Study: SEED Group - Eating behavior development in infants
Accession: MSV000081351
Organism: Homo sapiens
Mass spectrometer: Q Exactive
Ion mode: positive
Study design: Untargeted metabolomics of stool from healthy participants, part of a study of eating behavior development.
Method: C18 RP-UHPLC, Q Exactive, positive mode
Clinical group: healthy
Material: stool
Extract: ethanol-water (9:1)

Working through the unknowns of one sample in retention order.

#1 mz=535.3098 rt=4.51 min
73.0285 66 <C3H5O2+>, 80.0545 31, 81.0701 26 <C6H9+>, 87.0441 67 <C4H7O2+>, 89.0597 267 <C4H9O2+>, 95.0491 35 <C6H7O+>, 119.0855 24 <C9H11+>, 133.0859 133, 157.1010 25 <C12H13+>, 177.1121 48 <C8H17O4+>, 217.1223 21 <C14H17O2+>, 359.2569 24, 415.3219 38, 535.3088 1000 <precursor>
Best ion formula, uncertain: C24H48NaO11+. Another ion of the same compound would help confirm this.

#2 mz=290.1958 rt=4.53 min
57.0340 31, 67.0546 43 <C5H7+>, 71.0494 696 <C4H7O+>, 81.0700 60 <C6H9+>, 83.0856 88 <C6H11+>, 93.0699 140 <C7H9+ (loss of C7H19NO5)>, 95.0855 633 <C7H11+ (loss of C7H17NO5)>, 97.0648 45 <C6H9O+ (loss of C8H19NO4)>, 107.0855 199 <C8H11+ (loss of C6H17NO5)>, 109.1012 84 <C8H13+ (loss of C6H15NO5)>, 135.1168 583 <C10H15+ (loss of C4H13NO5)>, 153.1274 1000 <C10H17O+ (loss of C4H11NO4)>, 154.1308 47, 213.1485 217 <C12H21O3+ (loss of C2H7NO2)>
Likely formula C14H24O5 ([M+NH4]+, ion C14H28NO5+).

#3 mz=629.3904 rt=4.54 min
73.0286 134 <C3H5O2+>, 87.0440 123 <C4H7O2+>, 89.0597 392 <C4H9O2+>, 109.1011 266 <C8H13+>, 127.1117 281 <C8H15O+>, 133.0858 193, 145.1012 138 <C11H13+>, 159.1167 134 <C12H15+>, 253.1948 205 <C19H25+>, 363.3046 289, 381.3151 1000, 382.3187 127, 399.3257 713 <C27H43O2+>, 417.3360 131 <C27H45O3+>
Likely formula C33H56O11 ([M+H]+, ion C33H57O11+).

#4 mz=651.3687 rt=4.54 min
58.0417 39, 73.0286 172 <C3H5O2+>, 73.0650 51 <C4H9O+>, 80.0545 62, 87.0441 190 <C4H7O2+>, 89.0597 691 <C4H9O2+>, 102.0675 53, 124.0812 42, 133.0859 340, 166.0900 38, 177.1121 99 <C8H17O4+>, 475.3393 1000 <C27H48NaO5+ (loss of C6H8O6)>, 476.3426 98, 651.3726 121 <precursor>
Likely formula C33H56O11 ([M+Na]+, ion C33H56NaO11+).

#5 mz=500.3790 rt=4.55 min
57.0340 84 <C3H5O+>, 59.0496 1000 <C3H7O+>, 60.0529 14, 89.0597 12, 99.0804 21, 101.0961 18, 115.0753 53 <C6H11O2+>, 117.0910 417 <C6H13O2+>, 118.0942 13, 175.1329 159 <C9H19O3+>, 233.1747 51 <C12H25O4+>, 291.2160 10, 447.3465 20, 483.3533 10
[M+NH4]+ of C24H50O9, probably PPG (8), CC(O)COC(C)COC(C)COC(C)COC(C)COC(C)COC(C)COC(C)CO.
Possible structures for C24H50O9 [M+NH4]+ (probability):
- PPG (8), CC(O)COC(C)COC(C)COC(C)COC(C)COC(C)COC(C)COC(C)CO 72%
- CC(O)COC(C)COC(C)COC(C)COCC(C)OCC(C)OCC(C)OCC(C)O 6%
- other 22%

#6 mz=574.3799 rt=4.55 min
71.0858 27, 73.0287 14, 87.0441 25, 89.0597 192 <C4H9O2+>, 99.0803 16, 133.0859 103, 143.1067 1000 <C8H15O2+>, 144.1100 38, 177.1120 26, 187.1329 14, 504.3145 10
[M+NH4]+ of C26H52O12, probably CCCCCC(=O)OCCOCCOCCOCCOCCOCCOCCOCCOCCOCCO.
Possible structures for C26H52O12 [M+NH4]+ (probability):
- CCCCCC(=O)OCCOCCOCCOCCOCCOCCOCCOCCOCCOCCO 73%
- other 27%

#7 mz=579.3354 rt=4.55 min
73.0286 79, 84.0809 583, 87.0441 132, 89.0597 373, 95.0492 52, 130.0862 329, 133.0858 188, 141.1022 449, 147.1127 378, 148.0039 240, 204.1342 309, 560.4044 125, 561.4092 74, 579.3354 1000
Fragments with one fitting formula: 147.1127 C6H15N2O2+, 130.0862 C6H12NO2+, 95.0492 C6H7O+, 89.0597 C4H9O2+, 87.0441 C4H7O2+, 84.0809 C5H10N+, 73.0286 C3H5O2+. Often a marker: 89.0597 (polyethylene glycol unit), 84.0809 (lysine or pipecolate immonium); isomers are possible.

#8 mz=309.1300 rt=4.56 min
67.0546 30 <C5H7+>, 69.0702 23 <C5H9+>, 79.0544 79 <C6H7+>, 81.0700 52 <C6H9+>, 83.0857 42 <C6H11+>, 85.0285 101 <C4H5O2+>, 95.0855 41 <C7H11+>, 107.0856 173 <C8H11+>, 109.1009 22 <C8H13+>, 125.0057 23, 249.1097 265 <C12H18NaO4+ (loss of C2H4O2)>, 286.9321 44, 291.1740 24, 309.1303 1000 <precursor>
Best ion formula, uncertain: C14H22NaO6+.

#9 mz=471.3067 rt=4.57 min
81.0700 191 <C6H9+>, 84.0445 139 <C4H6NO+>, 85.0650 111 <C5H9O+>, 87.0440 111 <C4H7O2+>, 89.0597 390, 95.0856 117 <C7H11+>, 123.1168 277 <C9H15+>, 133.0858 178, 162.0761 149 <C6H12NO4+>, 202.1075 409 <C9H16NO4+>, 324.2170 216 <C18H30NO4+ (loss of C6H13NO3)>, 331.1866 118 <C15H27N2O6+ (loss of C9H16O)>, 371.2179 467 <C18H31N2O6+ (loss of C6H12O)>, 471.3072 1000 <precursor>
Best ion formula, uncertain: C24H43N2O7+. A better scan would help confirm this.

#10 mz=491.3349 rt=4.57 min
81.0701 82 <C6H9+>, 89.0599 193, 91.0543 114 <C7H7+>, 95.0490 142 <C6H7O+>, 105.0698 144 <C8H9+>, 117.0700 154 <C9H9+>, 131.0854 179 <C10H11+>, 133.0861 97, 133.1012 303, 157.1012 163 <C12H13+>, 175.1117 680 <C12H15O+>, 235.1329 1000 <C14H19O3+>, 295.1537 293 <C16H23O5+ (loss of C11H25NaO)>, 491.3351 709 <precursor>
Likely formula C27H48O6 ([M+Na]+, ion C27H48NaO6+). Another ion of the same compound would help confirm this.

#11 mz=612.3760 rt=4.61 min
73.0286 279 <C3H5O2+>, 76.0396 156 <C2H6NO2+>, 87.0441 254 <C4H7O2+>, 89.0597 1000 <C4H9O2+>, 102.0676 142, 124.0745 131, 133.0860 499, 176.0489 422, 177.1126 161 <C8H17O4+>, 299.1384 384, 315.1479 578 <C18H21NO4+•>, 339.2693 137 <C24H35O+>, 381.3151 178 <C27H41O+>, 414.3004 661 <C26H40NO3+ (loss of C6H14O7)>
Best ion formula, uncertain: C32H54NO10+. A better scan would help confirm this.
Possible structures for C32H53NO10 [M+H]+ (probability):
- CC(=O)NC1C(OC2CCC3(C)C(C2)C(O)C(O)C2C4CCC(C(C)CCC(=O)O)C4(C)CCC23)OC(CO)C(O)C1O 11%
- CC(=O)NC1C(OC2CCC3(C)C(C2)CC(O)C2C3CC(O)C3(C)C(C(C)CCC(=O)O)CCC23)OC(CO)C(O)C1O 7%
- CC(=O)NC1C(OC2C(O)C3C4CCC(C(C)CCC(=O)O)C4(C)CCC3C3(C)CCC(O)CC23)OC(CO)C(O)C1O (in silico) 4%
- other 78%

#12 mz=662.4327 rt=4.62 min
71.0858 34, 73.0287 17, 73.0651 10, 87.0442 50 <C4H7O2+>, 89.0598 250 <C4H9O2+>, 99.0805 17, 131.0700 11, 133.0860 135, 143.1068 1000 <C8H15O2+>, 144.1101 37, 177.1124 30, 187.1330 18, 202.2165 13
[M+NH4]+ of C30H60O14, probably CCCCCC(=O)OCCOCCOCCOCCOCCOCCOCCOCCOCCOCCOCCOCCO.
Possible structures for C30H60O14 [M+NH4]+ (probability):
- CCCCCC(=O)OCCOCCOCCOCCOCCOCCOCCOCCOCCOCCOCCOCCO 74%
- other 26%

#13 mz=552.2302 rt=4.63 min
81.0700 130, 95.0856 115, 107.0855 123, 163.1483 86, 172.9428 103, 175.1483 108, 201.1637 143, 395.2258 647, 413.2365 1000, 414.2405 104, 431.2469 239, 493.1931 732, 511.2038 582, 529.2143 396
Fragments with one fitting formula: 163.1483 C12H19+, 107.0855 C8H11+, 95.0856 C7H11+, 81.0700 C6H9+.

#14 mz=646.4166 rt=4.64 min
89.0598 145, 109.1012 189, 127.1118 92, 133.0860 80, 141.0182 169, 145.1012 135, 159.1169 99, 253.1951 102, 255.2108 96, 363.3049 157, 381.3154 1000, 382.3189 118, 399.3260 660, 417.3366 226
Likely formula C33H56O11 ([M+NH4]+, ion C33H60NO11+).

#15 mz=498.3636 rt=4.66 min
57.0340 103 <C3H5O+>, 59.0496 1000 <C3H7O+>, 69.0702 36, 87.0443 30, 89.0598 78 <C4H9O2+>, 97.0649 110 <C6H9O+>, 115.0754 594 <C6H11O2+>, 117.0911 375 <C6H13O2+>, 133.0860 37, 173.1176 28, 175.1331 116 <C9H19O3+>, 233.1750 36, 438.1812 31, 447.3484 39
Likely formula C24H48O9 ([M+NH4]+, ion C24H52NO9+). Class: Organooxygen compounds.

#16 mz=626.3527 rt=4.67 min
73.0287 250 <C3H5O2+>, 76.0395 268 <C2H6NO2+>, 87.0441 259 <C4H7O2+>, 89.0598 914 <C4H9O2+>, 133.0860 470, 158.0813 158 <C7H12NO3+>, 175.1483 113 <C13H19+>, 177.1122 141 <C8H17O4+>, 201.1637 170 <C15H21+>, 215.1797 132 <C16H23+>, 321.2572 185 <C24H33+>, 339.2683 231 <C24H35O+>, 414.3006 1000 <C26H40NO3+>, 415.3044 133
Tentatively Glycochenodeoxycholic acid 3-glucuronide, CC(CCC(=O)NCC(=O)O)C1CCC2C3C(O)CC4CC(OC5OC(C(=O)O)C(O)C(O)C5O)CCC4(C)C3CCC12C or a related isomer (C32H51NO11, [M+H]+).
Possible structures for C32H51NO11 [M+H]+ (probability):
- Glycochenodeoxycholic acid 3-glucuronide, CC(CCC(=O)NCC(=O)O)C1CCC2C3C(O)CC4CC(OC5OC(C(=O)O)C(O)C(O)C5O)CCC4(C)C3CCC12C 13%
- other 87%

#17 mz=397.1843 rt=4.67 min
81.0701 93 <C6H9+>, 93.0700 80 <C7H9+>, 95.0857 72 <C7H11+>, 133.1014 52, 135.1169 117 <C10H15+>, 149.1327 63 <C11H17+>, 159.1171 100 <C12H15+>, 177.1274 107 <C12H17O+>, 195.1384 87 <C12H19O2+>, 217.1201 127 <C12H18NaO2+ (loss of C6H12O6)>, 277.1406 386 <C14H22NaO4+ (loss of C4H8O4)>, 337.1620 456 <C16H26NaO6+ (loss of C2H4O2)>, 351.1319 548, 397.1831 1000 <precursor>
Likely formula C18H30O8 ([M+Na]+, ion C18H30NaO8+).

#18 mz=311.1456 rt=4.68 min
81.0701 125 <C6H9+>, 85.0285 454 <C4H5O2+>, 109.1012 54 <C8H13+>, 123.1169 207 <C9H15+ (loss of C5H9NaO6)>, 133.1012 64, 141.0159 247 <C4H6NaO4+ (loss of C10H18O2)>, 151.1118 100 <C10H15O+ (loss of C4H9NaO5)>, 169.1224 96 <C10H17O2+ (loss of C4H7NaO4)>, 191.1045 57 <C10H16NaO2+ (loss of C4H8O4)>, 251.1253 266 <C12H20NaO4+ (loss of C2H4O2)>, 253.1435 191 <C14H21O4+ (loss of H3NaO2)>, 263.1251 128 <C13H20NaO4+ (loss of CH4O2)>, 293.2275 57, 311.1465 1000 <precursor>
Best ion formula, uncertain: C14H24NaO6+. This spectrum alone may not be enough to confirm it.

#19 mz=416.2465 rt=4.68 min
76.0395 51 <C2H6NO2+>, 81.0700 80 <C6H9+>, 89.0598 189, 133.0860 93, 133.1011 40, 159.1169 39, 216.1055 156 <C10H18NO2S+>, 224.1106 208 <C12H18NOS+ (loss of C9H20O4)>, 242.1210 793 <C12H20NO2S+ (loss of C9H18O3)>, 243.1240 50, 270.1156 153 <C13H20NO3S+ (loss of C8H18O2)>, 288.1260 1000 <C13H22NO4S+ (loss of C8H16O)>, 289.1290 60, 416.2467 74 <precursor>
Best ion formula, uncertain: C21H38NO5S+. A better scan would help confirm this.

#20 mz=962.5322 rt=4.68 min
79.0544 63 <C6H7+>, 81.0336 105 <C5H5O+>, 81.0700 56 <C6H9+>, 83.0492 45 <C5H7O+>, 89.0598 84, 93.0700 49 <C7H9+>, 95.0491 43 <C6H7O+>, 95.0856 41 <C7H11+>, 131.0858 40 <C10H11+>, 339.2697 43, 357.2791 1000 <C24H37O2+>, 358.2824 86, 375.2892 65 <C24H39O3+>, 392.3162 322 <C24H42NO3+>
Tentatively CC(CCC(=O)O)C1CCC2C3CCC4CC(OS(=O)(=O)O)CCC4(C)C3CC(O)C12C or a related isomer (C24H40O7S, [2M+NH4]+). Another ion of the same compound would help confirm this.

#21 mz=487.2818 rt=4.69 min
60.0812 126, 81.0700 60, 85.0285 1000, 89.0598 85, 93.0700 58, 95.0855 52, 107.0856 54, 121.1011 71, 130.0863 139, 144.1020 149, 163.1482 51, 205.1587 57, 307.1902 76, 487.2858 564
Fragments with one fitting formula: 163.1482 C12H19+, 144.1020 C7H14NO2+, 130.0863 C6H12NO2+, 121.1011 C9H13+, 107.0856 C8H11+, 95.0855 C7H11+, 93.0700 C7H9+, 89.0598 C4H9O2+, 85.0285 C4H5O2+, 81.0700 C6H9+, 60.0812 C3H10N+. Often a marker: 85.0285 (the acylcarnitine marker); isomers are possible.

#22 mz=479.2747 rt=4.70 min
73.0286 89 <C3H5O2+>, 85.0286 88 <C4H5O2+>, 87.0440 105 <C4H7O2+>, 89.0598 212, 97.0284 107 <C5H5O2+>, 123.0553 1000 <C6H7N2O+>, 133.0860 103, 255.0974 623 <C11H15N2O5+>, 286.2160 260 <C19H28NO+ (loss of C6H11NO6)>, 330.2059 470 <C20H28NO3+ (loss of C5H11NO4)>, 347.2332 229 <C20H31N2O3+ (loss of C5H8O4)>, 418.2590 873 <C24H36NO5+ (loss of CH3NO2)>, 462.2495 259 <C25H36NO7+ (loss of NH3)>, 479.2762 150 <precursor>
Best ion formula, uncertain: C25H39N2O7+.

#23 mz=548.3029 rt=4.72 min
73.0287 282 <C3H5O2+>, 80.0545 92, 81.0701 99 <C6H9+>, 87.0441 286 <C4H7O2+>, 89.0598 1000, 95.0854 132 <C7H11+>, 102.0677 98, 133.0860 489, 143.1070 165 <C8H15O2+>, 148.0038 203, 177.1121 146, 409.2751 136, 530.2937 140 <C30H44NO5S+ (loss of H2O)>, 548.2984 194 <precursor>
Ion formula C30H46NO6S+; adduct and structure open. A better scan would help confirm this.

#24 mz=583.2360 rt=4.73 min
73.0286 223 <C3H5O2+>, 87.0441 219 <C4H7O2+>, 89.0597 692 <C4H9O2+>, 95.0491 476 <C6H7O+>, 117.0698 275 <C9H9+>, 133.0859 360, 143.0856 1000 <C11H11+>, 159.1169 221 <C12H15+>, 201.1273 464 <C14H17O+>, 343.1520 196 <C18H24NaO5+>, 403.1725 300 <C20H28NaO7+ (loss of C6H12O6)>, 463.1932 335 <C22H32NaO9+ (loss of C4H8O4)>, 523.2148 533 <C24H36NaO11+ (loss of C2H4O2)>, 583.2359 734 <precursor>
Best ion formula, uncertain: C26H40NaO13+.

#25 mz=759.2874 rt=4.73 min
79.0543 55 <C6H7+>, 81.0336 74 <C5H5O+>, 83.0492 42 <C5H7O+>, 87.0441 98 <C4H7O2+>, 89.0597 298 <C4H9O2+>, 95.0492 41 <C6H7O+>, 133.0859 139, 227.1176 39, 253.1331 44 <C16H17N2O+>, 297.1226 1000 <C17H17N2O3+>, 298.1257 80, 299.1380 122 <C17H19N2O3+>, 583.2553 301 <C33H35N4O6+ (loss of C6H8O6)>, 584.2572 64
Likely formula C39H42N4O12 ([M+H]+, ion C39H43N4O12+). Class: Tetrapyrroles and derivatives. A better scan would help confirm this.

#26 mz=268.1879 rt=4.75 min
69.0702 89 <C5H9+ (loss of C8H18NNaO3)>, 79.0543 72 <C6H7+ (loss of C7H20NNaO3)>, 81.0701 107 <C6H9+ (loss of C7H18NNaO3)>, 85.0284 87 <C4H5O2+ (loss of C9H22NNaO)>, 95.0489 88 <C6H7O+ (loss of C7H20NNaO2)>, 95.0854 94 <C7H11+ (loss of C6H16NNaO3)>, 98.9754 80, 107.0855 101 <C8H11+ (loss of C5H16NNaO3)>, 116.9860 100, 119.0854 120 <C9H11+ (loss of C4H16NNaO3)>, 125.0054 83, 177.0074 101, 244.9350 169, 268.1878 1000 <precursor>
Likely formula C13H27NO3 ([M+Na]+, ion C13H27NNaO3+). Another ion of the same compound would help confirm this.

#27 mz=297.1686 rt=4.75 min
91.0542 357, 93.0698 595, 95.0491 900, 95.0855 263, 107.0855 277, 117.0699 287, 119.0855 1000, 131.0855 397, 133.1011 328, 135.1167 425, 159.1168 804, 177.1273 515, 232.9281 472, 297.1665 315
Losses from the precursor: C6H10O5 to 135.1167. Tentative formulas, best first: C16H25O5+, score 0.53. Assuming C16H25O5+: assigned ions: 177.1273 C12H17O+, 159.1168 C12H15+, 135.1167 C10H15+, 131.0855 C10H11+, 119.0855 C9H11+, 117.0699 C9H9+, 107.0855 C8H11+, 95.0855 C7H11+, 95.0491 C6H7O+, 93.0698 C7H9+, 91.0542 C7H7+. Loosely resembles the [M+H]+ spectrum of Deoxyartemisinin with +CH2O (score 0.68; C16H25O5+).

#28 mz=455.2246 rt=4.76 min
81.0700 181 <C6H9+>, 85.0648 454 <C5H9O+>, 89.0598 208 <C4H9O2+>, 91.0542 195 <C7H7+>, 93.0698 175 <C7H9+>, 95.0853 192 <C7H11+>, 105.0700 283 <C8H9+>, 107.0855 138 <C8H11+>, 119.0854 176 <C9H11+>, 133.1011 543, 175.1480 184 <C13H19+>, 335.1839 219, 395.2070 556 <C21H31O7+ (loss of H5NaO2)>, 455.2277 1000 <precursor>
Likely formula C21H36O9 ([M+Na]+, ion C21H36NaO9+).

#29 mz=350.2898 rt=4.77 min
85.0284 47 <C4H5O2+>, 88.0758 54 <C4H10NO+>, 89.0595 57, 90.9765 82, 93.0699 58 <C7H9+>, 95.0491 75 <C6H7O+>, 113.0598 57 <C6H9O2+>, 125.0058 58, 139.0752 68 <C8H11O2+>, 214.2163 174 <C13H28NO+ (loss of C5H12O4)>, 227.2005 64, 258.2424 149 <C15H32NO2+ (loss of C3H8O3)>, 302.2675 62 <C17H36NO3+ (loss of CH4O2)>, 350.2902 1000 <precursor>
Likely formula C18H40NO5 ([M]+, ion C18H40NO5+).
Possible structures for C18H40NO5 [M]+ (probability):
- CCCCCCCCCC[N+](CCO)(CC(O)CO)CC(O)CO (in silico) 18%
- other 82%
